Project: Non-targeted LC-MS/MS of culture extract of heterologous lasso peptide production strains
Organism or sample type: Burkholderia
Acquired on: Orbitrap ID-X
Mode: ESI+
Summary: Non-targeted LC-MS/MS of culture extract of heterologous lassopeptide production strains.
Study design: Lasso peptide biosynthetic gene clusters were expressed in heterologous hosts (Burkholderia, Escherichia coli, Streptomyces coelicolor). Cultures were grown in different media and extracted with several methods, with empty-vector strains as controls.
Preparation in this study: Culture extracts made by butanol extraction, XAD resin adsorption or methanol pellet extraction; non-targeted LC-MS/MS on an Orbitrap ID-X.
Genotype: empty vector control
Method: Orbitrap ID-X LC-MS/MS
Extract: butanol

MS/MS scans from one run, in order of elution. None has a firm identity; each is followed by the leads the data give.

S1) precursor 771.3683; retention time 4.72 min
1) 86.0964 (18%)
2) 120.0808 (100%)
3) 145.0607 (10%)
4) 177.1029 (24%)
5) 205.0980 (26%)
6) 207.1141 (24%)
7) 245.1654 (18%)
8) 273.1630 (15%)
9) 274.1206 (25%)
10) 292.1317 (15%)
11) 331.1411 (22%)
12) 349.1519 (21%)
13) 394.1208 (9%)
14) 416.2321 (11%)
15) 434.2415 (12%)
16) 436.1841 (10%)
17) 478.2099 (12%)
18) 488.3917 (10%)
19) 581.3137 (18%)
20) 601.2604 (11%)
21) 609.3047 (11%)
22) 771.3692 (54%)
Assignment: Small ions: 145.0607 C5H9N2O3+, 120.0808 C8H10N+, 86.0964 C5H12N+. Possible markers: 120.0808 (phenylalanine immonium), 86.0964 (leucine or isoleucine immonium). No formula scored well. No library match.

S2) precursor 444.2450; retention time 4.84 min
1) 73.0283 (100%) <C3H5O2+>
2) 89.0596 (34%) <C4H9O2+>
3) 133.0860 (17%) <C6H13O3+>
4) 177.1120 (4%) <C8H17O4+>
5) 430.1172 (3%)
Assignment: Likely formula C18H34O11 ([M+NH4]+, ion C18H38NO11+). Likely class: Carboxylic acids and derivatives.
Structure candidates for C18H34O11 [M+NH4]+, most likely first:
O=C(O)CCOCCOCCOCCOCCOCCOCCOCCC(=O)O 15%
O=COCCOCCOCCOCCOCCOCCOCCOCCOC=O (in silico) 14%
other 71%

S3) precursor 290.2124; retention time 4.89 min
1) 58.0651 (20%) <C3H8N+>
2) 91.0541 (100%) <C7H7+ loss of C11H21NO2>
3) 198.1493 (20%) <C11H20NO2+ loss of C7H8>
4) 290.2130 (14%) <C18H28NO2+ precursor>
Assignment: Likely formula C18H28NO2 ([M]+, ion C18H28NO2+).

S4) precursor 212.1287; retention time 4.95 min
1) 53.0386 (73%) <C4H5+ loss of C7H13NO3>
2) 55.0541 (6%) <C4H7+ loss of C7H11NO3>
3) 57.0335 (17%) <C3H5O+ loss of C8H13NO2>
4) 58.0652 (33%) <C3H8N+ loss of C8H10O3>
5) 67.0543 (6%) <C5H7+ loss of C6H11NO3>
6) 70.0650 (8%) <C4H8N+ loss of C7H10O3>
7) 81.0335 (44%) <C5H5O+ loss of C6H13NO2>
8) 83.0493 (7%) <C5H7O+ loss of C6H11NO2>
9) 84.0809 (6%) <C5H10N+ loss of C6H8O3>
10) 86.0600 (76%) <C4H8NO+ loss of C7H10O2>
11) 94.0656 (14%) <C6H8N+ loss of C5H10O3>
12) 95.0857 (9%) <C7H11+ loss of C4H7NO3>
13) 98.0602 (16%) <C5H8NO+ loss of C6H10O2>
14) 99.0442 (17%) <C5H7O2+ loss of C6H11NO>
15) 110.0602 (18%) <C6H8NO+ loss of C5H10O2>
16) 110.0964 (10%) <C7H12N+ loss of C4H6O3>
17) 112.0758 (46%) <C6H10NO+ loss of C5H8O2>
18) 114.0914 (7%) <C6H12NO+ loss of C5H6O2>
19) 138.0915 (34%) <C8H12NO+ loss of C3H6O2>
20) 140.1074 (17%) <C8H14NO+ loss of C3H4O2>
21) 150.0918 (22%) <C9H12NO+ loss of C2H6O2>
22) 168.1025 (100%) <C9H14NO2+ loss of C2H4O>
Assignment: Likely formula C11H17NO3 ([M+H]+, ion C11H18NO3+).

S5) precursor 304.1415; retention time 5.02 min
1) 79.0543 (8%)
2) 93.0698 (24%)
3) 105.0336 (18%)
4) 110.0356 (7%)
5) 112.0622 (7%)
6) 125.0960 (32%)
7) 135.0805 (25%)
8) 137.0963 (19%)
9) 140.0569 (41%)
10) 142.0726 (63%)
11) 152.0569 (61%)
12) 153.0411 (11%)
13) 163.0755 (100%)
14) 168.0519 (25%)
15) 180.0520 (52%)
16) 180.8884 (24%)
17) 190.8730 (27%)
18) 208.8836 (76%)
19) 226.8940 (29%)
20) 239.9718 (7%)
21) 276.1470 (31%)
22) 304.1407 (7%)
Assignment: Precursor loses CO to 276.1470. Small ions: 137.0963 C9H13O+, 135.0805 C9H11O+, 125.0960 C8H13O+, 93.0698 C7H9+, 79.0543 C6H7+. No formula scored well. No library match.

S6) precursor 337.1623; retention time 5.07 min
1) 74.0600 (15%) <C3H8NO+>
2) 102.0547 (7%) <C4H8NO2+>
3) 136.0620 (100%) <C5H6N5+>
4) 158.1174 (8%) <C8H16NO2+ loss of C6H5N5O2>
5) 162.0413 (50%) <C6H4N5O+ loss of C8H17NO3>
6) 176.1284 (22%) <C8H18NO3+ loss of C6H3N5O>
Assignment: Likely formula C14H20N6O4 ([M+H]+, ion C14H21N6O4+).
Structure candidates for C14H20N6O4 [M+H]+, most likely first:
CCCCOC(=O)C(NC(=O)Nc1ncnc2nc[nH]c12)C(C)O 11%
other 89%

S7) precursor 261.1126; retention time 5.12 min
1) 55.0176 (4%)
2) 57.0334 (10%) <C3H5O+>
3) 68.0925 (3%)
4) 85.0283 (15%) <C4H5O2+ loss of C11H12O2>
5) 86.0319 (7%)
6) 91.0544 (4%) <C7H7+ loss of C8H10O4>
7) 93.0700 (5%) <C7H9+ loss of C8H8O4>
8) 121.0648 (13%) <C8H9O+ loss of C7H8O3>
9) 122.0683 (13%)
10) 123.0803 (11%) <C8H11O+ loss of C7H6O3>
11) 124.0839 (11%)
12) 132.0445 (4%)
13) 136.0843 (4%)
14) 139.0391 (100%) <C7H7O3+ loss of C8H10O>
15) 140.0425 (88%)
16) 150.0988 (5%)
17) 178.0949 (7%)
18) 191.2113 (4%)
19) 205.0864 (5%) <C12H13O3+ loss of C3H4O>
20) 206.0902 (14%)
21) 247.9356 (4%)
22) 250.0511 (4%)
Assignment: Likely formula C15H16O4 ([M+H]+, ion C15H17O4+).

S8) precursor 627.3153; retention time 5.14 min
1) 86.0970 (20%) <C5H12N+>
2) 120.0817 (100%) <C8H10N+>
3) 145.0614 (7%) <C5H9N2O3+>
4) 166.0877 (20%)
5) 171.1141 (6%)
6) 177.1038 (18%)
7) 205.0991 (14%)
8) 235.1096 (7%)
9) 243.1021 (4%)
10) 253.1210 (12%) <C15H15N3O+•>
11) 262.1217 (5%) <C18H16NO+>
12) 273.1632 (5%) <C21H21+>
13) 292.1328 (14%) <C19H18NO2+>
14) 296.8708 (4%)
15) 310.1417 (6%)
16) 318.1857 (5%) <C22H24NO+>
17) 331.1430 (8%) <C21H19N2O2+>
18) 349.1529 (6%)
19) 372.9499 (4%)
20) 434.5164 (4%)
21) 457.2152 (6%)
22) 627.3199 (7%) <C31H43N6O8+ precursor>
Assignment: Best ion formula, uncertain: C31H43N6O8+.
Structure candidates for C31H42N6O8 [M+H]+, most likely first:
CCC(C)C(N)C(=O)NCC(=O)NC(Cc1ccccc1)C(=O)NCC(=O)NC(CO)C(=O)NC(Cc1ccccc1)C(=O)O 45%
other 55%

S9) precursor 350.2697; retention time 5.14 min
1) 91.0548 (100%) <C7H7+>
2) 217.0202 (3%)
3) 242.2143 (6%)
4) 258.2094 (19%)
5) 293.9599 (3%)
6) 350.2727 (29%) <C21H36NO3+ precursor>
Assignment: Ion formula C21H36NO3+; adduct and structure open. This scan alone may not settle the call.

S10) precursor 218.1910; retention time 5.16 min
1) 55.9345 (8%)
2) 58.0652 (13%) <C3H8N+ loss of C12H16>
3) 84.0809 (3%)
4) 91.0543 (100%) <C7H7+ loss of C8H17N>
5) 114.9715 (4%)
6) 126.1279 (14%) <C8H16N+ loss of C7H8>
7) 128.9511 (7%)
8) 176.9720 (4%)
9) 218.1914 (9%) <C15H24N+ precursor>
Assignment: Likely formula C15H24N ([M]+, ion C15H24N+). Likely class: Benzene and substituted derivatives.
Structure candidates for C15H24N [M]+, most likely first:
C=CCCCC[N+](C)(C)Cc1ccccc1 (in silico) 10%
C[N+]1(Cc2ccccc2)CCCCCCC1 (in silico) 3%
other 87%

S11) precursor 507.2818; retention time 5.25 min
1) 69.0701 (8%) <C5H9+>
2) 70.0496 (5%)
3) 86.0964 (100%) <C5H12N+>
4) 120.0811 (24%) <C8H10N+>
5) 132.8653 (6%)
6) 201.1243 (9%) <C9H17N2O3+>
7) 217.0984 (13%)
8) 235.1086 (16%) <C12H15N2O3+>
9) 245.1872 (17%)
10) 263.1029 (24%) <C13H15N2O4+>
Assignment: Ion formula C25H39N4O7+; adduct and structure open. This scan alone may not settle the call.

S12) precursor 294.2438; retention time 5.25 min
1) 58.0651 (27%) <C3H8N+>
2) 60.0808 (4%) <C3H10N+>
3) 91.0541 (100%) <C7H7+>
4) 95.0855 (7%) <C7H11+ loss of C11H21NO2>
5) 138.1273 (3%)
6) 170.1542 (16%) <C10H20NO+ loss of C8H12O>
7) 172.1702 (17%) <C10H22NO+ loss of C8H10O>
8) 202.1806 (12%) <C11H24NO2+ loss of C7H8>
9) 294.2443 (18%) <C18H32NO2+ precursor>
Assignment: Likely formula C18H31NO2 ([M+H]+, ion C18H32NO2+).

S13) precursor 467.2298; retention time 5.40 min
1) 78.0818 (5%)
2) 130.0655 (16%) <C9H8N+>
3) 144.0801 (7%) <C10H10N+>
4) 150.0554 (100%) <C8H8NO2+>
5) 152.0712 (20%) <C8H10NO2+>
6) 159.0921 (24%) <C10H11N2+>
7) 263.1188 (7%)
8) 281.1300 (31%)
9) 301.1567 (48%) <C20H19N3+•>
10) 318.1834 (40%)
Assignment: Best ion formula, uncertain: C25H31N4O5+.

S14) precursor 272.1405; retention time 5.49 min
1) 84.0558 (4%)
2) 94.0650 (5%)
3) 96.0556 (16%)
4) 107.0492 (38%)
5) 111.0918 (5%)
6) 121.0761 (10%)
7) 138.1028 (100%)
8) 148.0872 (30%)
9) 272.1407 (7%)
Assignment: Small ions: 148.0872 C8H10N3+, 138.1028 C7H12N3+, 121.0761 C7H9N2+, 107.0492 C7H7O+, 96.0556 C4H6N3+, 94.0650 C6H8N+. Ranked ion formulas (unconfirmed): C15H18N3O2+, score 0.48. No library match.

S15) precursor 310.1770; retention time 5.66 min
1) 119.0604 (7%) <C7H7N2+ loss of C8H17NO4>
2) 138.0551 (31%) <C7H8NO2+ loss of C8H16N2O2>
3) 149.0712 (5%) <C8H9N2O+ loss of C7H15NO3>
4) 150.0553 (3%)
5) 152.0709 (24%) <C8H10NO2+ loss of C7H14N2O2>
6) 153.0787 (100%) <C8H11NO2+•>
7) 165.0663 (22%) <C8H9N2O2+ loss of C7H15NO2>
8) 310.1776 (8%) <C15H24N3O4+ precursor>
Assignment: Likely formula C15H23N3O4 ([M+H]+, ion C15H24N3O4+). Likely class: Carboxylic acids and derivatives. This scan alone may not settle the call.

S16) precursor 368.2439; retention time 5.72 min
1) 69.0695 (6%) <C5H9+>
2) 72.0807 (17%) <C4H10N+>
3) 76.0277 (3%)
4) 97.1011 (8%) <C7H13+>
5) 107.0491 (11%) <C7H7O+>
6) 114.1279 (6%) <C7H16N+>
7) 121.0285 (100%) <C7H5O2+>
8) 122.0596 (6%) <C7H8NO+>
9) 125.0961 (6%) <C8H13O+>
10) 126.1276 (9%) <C8H16N+>
11) 128.1435 (61%) <C8H18N+>
12) 134.0603 (19%) <C8H8NO+>
13) 150.0552 (50%) <C8H8NO2+>
14) 152.0710 (7%) <C8H10NO2+>
15) 162.0553 (16%) <C9H8NO2+>
16) 176.1075 (14%) <C11H14NO+ loss of C9H20O4>
17) 178.0484 (4%)
18) 231.1386 (8%)
19) 248.1658 (14%)
20) 343.3582 (3%)
Assignment: Likely formula C20H33NO5 ([M+H]+, ion C20H34NO5+).

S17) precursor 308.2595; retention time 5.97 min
1) 58.0651 (36%) <C3H8N+>
2) 91.0542 (100%) <C7H7+>
3) 114.9845 (3%)
4) 117.0952 (3%)
5) 184.1704 (15%) <C11H22NO+ loss of C8H12O>
6) 186.1856 (18%) <C11H24NO+ loss of C8H10O>
7) 216.1967 (19%) <C12H26NO2+ loss of C7H8>
8) 276.0980 (3%)
9) 308.2596 (22%) <C19H34NO2+ precursor>
Assignment: Best ion formula, uncertain: C19H34NO2+.
Structure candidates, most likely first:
benzyl dodecanoate, CCCCCCCCCCCC(=O)OCc1ccccc1 as [M+NH4]+ 14%
10-[benzyl(ethyl)amino]decane-1,9-diol, CCN(Cc1ccccc1)CC(O)CCCCCCCCO as [M+H]+ 4%
other 82%

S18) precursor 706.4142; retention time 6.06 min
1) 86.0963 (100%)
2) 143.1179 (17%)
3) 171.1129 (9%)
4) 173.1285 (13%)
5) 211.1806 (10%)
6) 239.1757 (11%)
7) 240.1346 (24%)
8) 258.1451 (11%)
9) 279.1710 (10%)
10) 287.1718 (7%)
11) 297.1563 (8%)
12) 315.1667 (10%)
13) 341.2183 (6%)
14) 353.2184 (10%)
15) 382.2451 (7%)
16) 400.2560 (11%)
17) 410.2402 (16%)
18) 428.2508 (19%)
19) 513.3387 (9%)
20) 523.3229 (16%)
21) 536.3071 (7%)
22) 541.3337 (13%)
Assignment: Small ions: 173.1285 C8H17N2O2+, 171.1129 C8H15N2O2+, 143.1179 C7H15N2O+, 86.0963 C5H12N+. Ranked ion formulas (unconfirmed): C34H56N7O9+, score 0.08. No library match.

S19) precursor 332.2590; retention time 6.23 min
1) 89.0597 (39%)
2) 91.0542 (76%) <C7H7+>
3) 93.0698 (21%) <C7H9+>
4) 95.0491 (5%) <C6H7O+>
5) 121.0648 (100%) <C8H9O+>
6) 133.0860 (16%)
7) 147.0804 (6%) <C10H11O+ loss of C11H23NO>
8) 165.0911 (21%) <C10H13O2+ loss of C11H21N>
9) 240.1962 (26%) <C14H26NO2+ loss of C7H8>
10) 332.2584 (23%) <C21H34NO2+ precursor>
Assignment: Likely formula C21H34NO2 ([M]+, ion C21H34NO2+).

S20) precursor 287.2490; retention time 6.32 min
1) 58.0651 (27%) <C3H8N+>
2) 72.0806 (15%) <C4H10N+>
3) 86.0963 (11%) <C5H12N+>
4) 91.0541 (100%) <C7H7+ loss of C12H24N2>
5) 117.9596 (5%)
6) 118.9674 (5%)
7) 174.1490 (4%)
8) 195.1860 (30%) <C12H23N2+ loss of C7H8>
9) 235.8957 (3%)
10) 287.2491 (17%) <C19H31N2+ precursor>
Assignment: Likely formula C19H30N2 ([M+H]+, ion C19H31N2+).

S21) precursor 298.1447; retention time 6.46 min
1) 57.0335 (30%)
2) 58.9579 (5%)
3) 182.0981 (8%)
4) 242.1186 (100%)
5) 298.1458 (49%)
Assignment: Best ion formula, uncertain: C18H20NO3+.

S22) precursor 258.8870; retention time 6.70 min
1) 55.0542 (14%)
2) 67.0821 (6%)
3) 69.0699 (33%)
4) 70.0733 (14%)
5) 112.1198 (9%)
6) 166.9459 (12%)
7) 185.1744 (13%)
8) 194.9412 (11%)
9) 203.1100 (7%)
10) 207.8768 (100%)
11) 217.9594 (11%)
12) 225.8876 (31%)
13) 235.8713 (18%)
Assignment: Small ions: 55.0542 C4H7+. No formula scored well. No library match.
